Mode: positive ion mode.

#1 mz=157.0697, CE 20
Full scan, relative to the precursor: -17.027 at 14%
42.035 57 C2H4N+
43.029 56
43.037 37
44.990 61
58.052 100
72.055 87
72.073 57
100.050 26 C3H6N3O+ (C2H3NO lost)
110.098 28
112.038 56
ID: Likely formula C5H8N4O2 ([M+H]+, ion C5H9N4O2+). A better scan would help confirm this. Confidence 0.89. RT 209 s.
Possible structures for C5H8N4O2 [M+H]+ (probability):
  6-amino-2,4-dimethyl-1,2,4-triazine-3,5-dione, Cn1nc(N)c(=O)n(C)c1=O, p=0.09
  5,6-diamino-1-methylpyrimidine-2,4-dione, Cn1c(N)c(N)c(=O)[nH]c1=O, p=0.03
  none of these, p=0.88

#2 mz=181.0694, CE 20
42.033 89 C2H4N+
54.021 44
54.033 48 C3H4N+
56.049 34 C3H6N+
68.023 45
69.043 96 C3H5N2+
108.017 43 C4H2N3O+ (C3H7NO lost)
124.050 32 C5H6N3O+ (C2H3NO lost)
142.057 33
154.070 100
ID: Ion formula probably C7H9N4O2+. Confidence 0.63. RT 209 s.

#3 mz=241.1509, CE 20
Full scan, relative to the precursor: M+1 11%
41.038 2 C3H5+
44.049 2 C2H6N+
44.060 2
53.038 2 C4H5+
58.064 31 C3H8N+
70.064 5 C4H8N+
84.079 4 C5H10N+
165.062 3
196.093 3
241.151 100 C12H21N2O3+ (precursor)
ID: Ion formula probably C12H21N2O3+. A better scan would help confirm this. Confidence 0.86. RT 209 s.

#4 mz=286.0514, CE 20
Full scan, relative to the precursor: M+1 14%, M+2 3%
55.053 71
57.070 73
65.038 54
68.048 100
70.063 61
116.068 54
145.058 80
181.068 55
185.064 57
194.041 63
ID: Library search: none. No formula scored well. Low-mass fragments fit 116.068 C5H10NO2+, 57.070 C4H9+, 55.053 C4H7+. RT 209 s.

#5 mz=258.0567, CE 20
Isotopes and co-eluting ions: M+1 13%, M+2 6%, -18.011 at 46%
44.050 38 C2H6N+
52.017 48 C3H2N+
53.038 82 C4H5+
56.049 94 C3H6N+
68.995 53
73.027 40 C3H5O2+
82.028 38 C4H4NO+
84.042 100
126.128 51
211.090 46
ID: Ion formula probably C10H12NO7+. May be an in-source fragment. Confidence 0.85. RT 209 s.

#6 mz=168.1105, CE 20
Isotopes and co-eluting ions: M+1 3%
41.037 89 C3H5+
43.028 100
55.067 71
76.916 14
123.066 90
140.069 76
ID: Ion formula probably C8H14N3O+. A better scan would help confirm this. Confidence 0.71. RT 209 s.

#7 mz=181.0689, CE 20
42.034 66 C2H4N+
43.028 83
51.023 52 C4H3+
67.040 76
69.041 83
83.022 57 C3H3N2O+ (C4H6N2O lost)
95.049 76
124.048 65
142.061 100 C5H8N3O2+ (C2HN lost)
154.068 55
ID: Likely formula C7H8N4O2 ([M+H]+, ion C7H9N4O2+). A better scan would help confirm this. Confidence 0.76. RT 209 s.
Possible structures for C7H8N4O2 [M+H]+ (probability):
  Paraxanthine, Cn1c(O)nc2ncn(C)c2c1=O, p=0.36
  Theophylline, Cn1c(=O)c2[nH]cnc2n(C)c1=O, p=0.10
  1,7-dimethyl-9H-purine-6,8-dione, Cn1cnc2[nH]c(=O)n(C)c2c1=O, p=0.07
  none of these, p=0.47

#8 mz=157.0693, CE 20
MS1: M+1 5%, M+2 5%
43.029 38
44.032 25
45.045 100
55.027 30 C2H3N2+
55.933 13
68.038 36
72.055 38
75.053 39
83.022 25 C3H3N2O+ (C2H6N2O lost)
112.049 23 C4H6N3O+ (CH3NO lost)
ID: Likely formula C5H8N4O2 ([M+H]+, ion C5H9N4O2+). A better scan would help confirm this. Confidence 0.91. RT 209 s.
Possible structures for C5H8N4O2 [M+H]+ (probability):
  6-amino-2,4-dimethyl-1,2,4-triazine-3,5-dione, Cn1nc(N)c(=O)n(C)c1=O, p=0.09
  5,6-diamino-1-methylpyrimidine-2,4-dione, Cn1c(N)c(N)c(=O)[nH]c1=O, p=0.03
  none of these, p=0.88

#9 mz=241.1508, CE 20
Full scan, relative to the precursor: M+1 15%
42.033 15 C2H4N+
43.041 3
57.069 4 C4H9+
58.064 28 C3H8N+
70.064 5 C4H8N+
84.080 3 C5H10N+
164.054 3
196.094 5 C10H14NO3+ (C2H7N lost)
222.095 4
241.151 100 C12H21N2O3+ (precursor)
ID: Ion formula probably C12H21N2O3+. A better scan would help confirm this. Confidence 0.86. RT 210 s.

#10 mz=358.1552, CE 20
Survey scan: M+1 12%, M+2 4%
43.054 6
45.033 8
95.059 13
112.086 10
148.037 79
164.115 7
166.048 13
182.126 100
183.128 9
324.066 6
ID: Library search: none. No formula scored well. Losses from the precursor: C6H8O6 to 182.126. Low-mass fragments fit 45.033 C2H5O+, 43.054 C3H7+. RT 210 s.

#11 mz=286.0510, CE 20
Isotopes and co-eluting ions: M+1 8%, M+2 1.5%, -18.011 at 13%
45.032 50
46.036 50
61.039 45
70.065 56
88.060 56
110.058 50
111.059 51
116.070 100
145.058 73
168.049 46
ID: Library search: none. No formula scored well. Low-mass fragments fit 116.070 C5H10NO2+, 70.065 C4H8N+, 45.032 C2H5O+. Often a marker: 70.065 (proline immonium); isomers are possible. RT 210 s.

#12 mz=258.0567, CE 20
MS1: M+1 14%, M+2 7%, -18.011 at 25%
41.038 40 C3H5+
56.049 91 C3H6N+
57.032 78 C3H5O+
59.049 42 C3H7O+
70.028 55 C3H4NO+
84.043 100 C4H6NO+
112.050 78
138.052 42
150.051 55
240.082 71
ID: Ion formula probably C10H12NO7+. May be an in-source fragment. Confidence 0.85. RT 210 s.

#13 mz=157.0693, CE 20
42.034 58 C2H4N+
45.046 78
45.993 8
55.027 48 C2H3N2+
56.036 45
56.941 32
70.039 62
72.053 100
73.059 37
84.036 19
ID: Likely formula C5H8N4O2 ([M+H]+, ion C5H9N4O2+). A better scan would help confirm this. Confidence 0.88. RT 210 s.
Possible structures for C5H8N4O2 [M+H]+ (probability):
  6-amino-2,4-dimethyl-1,2,4-triazine-3,5-dione, Cn1nc(N)c(=O)n(C)c1=O, p=0.08
  5,6-diamino-1-methylpyrimidine-2,4-dione, Cn1c(N)c(N)c(=O)[nH]c1=O, p=0.03
  none of these, p=0.89

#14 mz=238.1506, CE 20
45.033 94 C2H5O+
53.038 21 C4H5+
57.033 22 C3H5O+
67.054 22 C5H7+
109.073 33
121.074 28 C7H9N2+
178.069 26
193.131 100 C11H17N2O+ (CH3NO lost)
194.134 29
238.152 58 C12H20N3O2+ (precursor)
ID: Ion formula probably C12H20N3O2+. A better scan would help confirm this. Confidence 0.62. RT 210 s.

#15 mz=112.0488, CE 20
42.034 100 C2H4N+ (C2H2N2O lost)
53.930 10
54.894 10
57.986 65
69.044 56 C3H5N2+ (HNCO lost)
ID: Ion formula probably C4H6N3O+. Confidence 0.83. RT 211 s.
Possible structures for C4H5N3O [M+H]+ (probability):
  Cytosine, N=c1ccnc(O)[nH]1, p=0.14
  none of these, p=0.86

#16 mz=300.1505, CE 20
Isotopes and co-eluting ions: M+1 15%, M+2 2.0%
45.033 4
55.016 2
57.033 4 C3H5O+
95.058 18 C5H7N2+
112.084 11
139.020 5
150.100 17 C8H12N3+
168.111 100 C8H14N3O+
169.114 5
300.153 7 C13H22N3O5+ (precursor)
ID: Likely formula C13H21N3O5 ([M+H]+, ion C13H22N3O5+). Confidence 0.89. RT 211 s.
Possible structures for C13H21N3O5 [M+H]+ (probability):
  CCC(=O)NCCc1cn(C2OC(CO)C(O)C2O)cn1, p=0.35
  none of these, p=0.65

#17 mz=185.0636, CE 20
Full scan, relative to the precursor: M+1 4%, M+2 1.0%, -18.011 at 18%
43.054 32 C3H7+
44.036 30
45.044 100
58.046 30
68.011 34
72.044 31 C3H6NO+
72.055 72
80.049 33 C5H6N+
129.074 51
157.068 37
ID: Likely formula C6H8N4O3 ([M+H]+, ion C6H9N4O3+). A better scan would help confirm this. Confidence 0.89. RT 211 s.
Possible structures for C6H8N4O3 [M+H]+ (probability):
  N-(6-amino-3-methyl-2,4-dioxo-1H-pyrimidin-5-yl)formamide, Cn1c(=O)[nH]c(N)c(NC=O)c1=O, p=0.16
  2-hydroxy-1-methyl-2,3,7,9-tetrahydropurine-6,8-dione, CN1C(=O)c2[nH]c(=O)[nH]c2NC1O, p=0.04
  none of these, p=0.80

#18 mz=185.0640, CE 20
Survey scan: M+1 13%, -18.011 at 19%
42.033 34 C2H4N+
43.029 29
45.044 88
46.028 82 CH4NO+
55.026 39
72.054 84
95.059 33 C5H7N2+ (CH2N2O3 lost)
102.065 25 C3H8N3O+ (C3HNO2 lost)
157.072 100 C5H9N4O2+ (CO lost)
166.083 26
ID: Likely formula C6H8N4O3 ([M+H]+, ion C6H9N4O3+). A better scan would help confirm this. Confidence 0.90. RT 212 s.
Possible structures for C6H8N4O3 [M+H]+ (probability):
  N-(6-amino-3-methyl-2,4-dioxo-1H-pyrimidin-5-yl)formamide, Cn1c(=O)[nH]c(N)c(NC=O)c1=O, p=0.17
  2-hydroxy-1-methyl-2,3,7,9-tetrahydropurine-6,8-dione, CN1C(=O)c2[nH]c(=O)[nH]c2NC1O, p=0.05
  none of these, p=0.78

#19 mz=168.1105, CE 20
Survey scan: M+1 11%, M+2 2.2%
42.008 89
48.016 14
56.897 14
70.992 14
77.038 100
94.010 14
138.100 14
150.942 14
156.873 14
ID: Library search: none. Formula candidates: C8H14N3O+, score 0.19. Losses from the precursor: CH2O to 138.100. RT 212 s.

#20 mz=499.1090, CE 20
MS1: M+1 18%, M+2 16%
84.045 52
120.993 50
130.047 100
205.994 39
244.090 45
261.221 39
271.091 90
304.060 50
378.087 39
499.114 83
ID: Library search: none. No formula scored well. Low-mass fragments fit 84.045 C4H6NO+. Often a marker: 84.045 (glutamate or glutamine fragment); isomers are possible. RT 212 s.

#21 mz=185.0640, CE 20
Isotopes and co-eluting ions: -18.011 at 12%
42.032 21 C2H4N+
43.028 25
44.012 23 CH2NO+
45.044 100
46.048 19
55.029 27 C2H3N2+
67.050 21
72.051 24
129.076 19 C4H9N4O+ (C2O2 lost)
157.070 41 C5H9N4O2+ (CO lost)
ID: Likely formula C6H8N4O3 ([M+H]+, ion C6H9N4O3+). A better scan would help confirm this. Confidence 0.89. RT 213 s.
Possible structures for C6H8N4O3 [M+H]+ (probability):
  N-(6-amino-3-methyl-2,4-dioxo-1H-pyrimidin-5-yl)formamide, Cn1c(=O)[nH]c(N)c(NC=O)c1=O, p=0.16
  2-hydroxy-1-methyl-2,3,7,9-tetrahydropurine-6,8-dione, CN1C(=O)c2[nH]c(=O)[nH]c2NC1O, p=0.04
  none of these, p=0.80

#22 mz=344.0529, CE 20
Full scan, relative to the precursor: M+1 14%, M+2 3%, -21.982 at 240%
95.012 29 C5H3O2+
148.037 27
149.041 27
150.088 60 C7H13NNaO+
152.029 38
168.101 49
170.041 26 C5H9NNaO4+
171.042 29
215.015 100 C6H8NaO7+
344.053 60
ID: Likely formula C11H15NO10 ([M+Na]+, ion C11H15NNaO10+). Likely class: Carboxylic acids and derivatives. This ion alone may not settle the call. Confidence 0.89. RT 213 s.

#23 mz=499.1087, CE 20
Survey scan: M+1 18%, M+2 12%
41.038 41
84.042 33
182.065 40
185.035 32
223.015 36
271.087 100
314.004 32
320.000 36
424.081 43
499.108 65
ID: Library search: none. Formula candidates: C19H23N4O10S+, score 0.08. Losses from the precursor: C2H5NO2 to 424.081. Low-mass fragments fit 41.038 C3H5+. RT 213 s.

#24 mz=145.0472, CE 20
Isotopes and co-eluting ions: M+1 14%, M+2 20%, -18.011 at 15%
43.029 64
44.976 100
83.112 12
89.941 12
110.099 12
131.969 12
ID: Ion formula probably C6H9O4+. A better scan would help confirm this. Much of the strong signal is not assigned to this ion. RT 213 s.

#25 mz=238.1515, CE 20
41.037 22 C3H5+
42.033 28 C2H4N+
45.033 100 C2H5O+
56.049 15 C3H6N+
67.028 19 C3H3N2+
135.090 16 C8H11N2+
149.046 16
162.019 32
193.130 82 C11H17N2O+ (CH3NO lost)
238.152 24 C12H20N3O2+ (precursor)
ID: Ion formula probably C12H20N3O2+. A better scan would help confirm this. Confidence 0.76. RT 213 s.

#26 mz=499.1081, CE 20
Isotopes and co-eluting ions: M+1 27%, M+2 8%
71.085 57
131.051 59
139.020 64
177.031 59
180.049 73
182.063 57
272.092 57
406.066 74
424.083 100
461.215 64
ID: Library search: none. Formula candidates: C23H23N4O5S2+, score 0.11. Low-mass fragments fit 71.085 C5H11+. RT 213 s.

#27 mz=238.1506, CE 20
43.068 19
44.977 16
45.033 100 C2H5O+
60.045 17 C2H6NO+
61.038 18
95.071 23
121.073 13
124.049 24 C5H6N3O+
128.048 14 C9H6N+
193.130 49 C11H17N2O+ (CH3NO lost)
ID: Ion formula probably C12H20N3O2+. A better scan would help confirm this. Confidence 0.72. RT 213 s.

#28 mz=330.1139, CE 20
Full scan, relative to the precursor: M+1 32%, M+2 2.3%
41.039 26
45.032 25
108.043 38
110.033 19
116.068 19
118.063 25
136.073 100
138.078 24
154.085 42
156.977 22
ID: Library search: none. No formula scored well. Losses from the precursor: C6H8O6 to 154.085. Low-mass fragments fit 116.068 C5H10NO2+, 45.032 C2H5O+, 41.039 C3H5+. RT 213 s.

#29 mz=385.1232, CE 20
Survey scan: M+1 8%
55.936 14
57.068 31 C4H9+
84.077 15
134.023 100 C7H4NO2+
136.058 30
142.083 30
178.045 20 C4H8N3O5+
202.104 24
250.069 39
282.022 18
ID: Tentatively S-adenosylhomocysteine, Nc1ncnc2c1ncn2C1OC(CSCCC(N)C(=O)O)C(O)C1O (C14H20N6O5S, [M+H]+). Confidence 0.56. RT 213 s.
Possible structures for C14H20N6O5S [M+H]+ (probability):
  S-adenosylhomocysteine, Nc1ncnc2c1ncn2C1OC(CSCCC(N)C(=O)O)C(O)C1O, p=0.56
  none of these, p=0.44

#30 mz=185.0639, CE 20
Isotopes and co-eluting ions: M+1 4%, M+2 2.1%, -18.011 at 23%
42.034 45 C2H4N+
43.029 61
45.045 34
55.018 22 C3H3O+
55.027 37 C2H3N2+
72.055 100
86.067 23
102.063 22
126.029 21 C4H4N3O2+ (C2H5NO lost)
157.069 78
ID: Likely formula C6H8N4O3 ([M+H]+, ion C6H9N4O3+). A better scan would help confirm this. Confidence 0.90. RT 214 s.
Possible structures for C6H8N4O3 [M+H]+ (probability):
  N-(6-amino-3-methyl-2,4-dioxo-1H-pyrimidin-5-yl)formamide, Cn1c(=O)[nH]c(N)c(NC=O)c1=O, p=0.16
  2-hydroxy-1-methyl-2,3,7,9-tetrahydropurine-6,8-dione, CN1C(=O)c2[nH]c(=O)[nH]c2NC1O, p=0.04
  none of these, p=0.80

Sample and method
Organism or sample type: Homo sapiens
Mass spectrometer: Bruker TIMS tof MS
Study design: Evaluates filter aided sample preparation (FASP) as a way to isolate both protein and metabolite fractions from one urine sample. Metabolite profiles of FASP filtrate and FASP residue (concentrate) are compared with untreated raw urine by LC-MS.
Sample: material: urine; extract: untreated raw urine; chromatography: Reversed phase; Bruker Intensity Solo 1.8 C18-2 (2.1 × 100 mm 1.8 μm 90 Å); factor: Metabolite peak Area; sample source: Urine
Title: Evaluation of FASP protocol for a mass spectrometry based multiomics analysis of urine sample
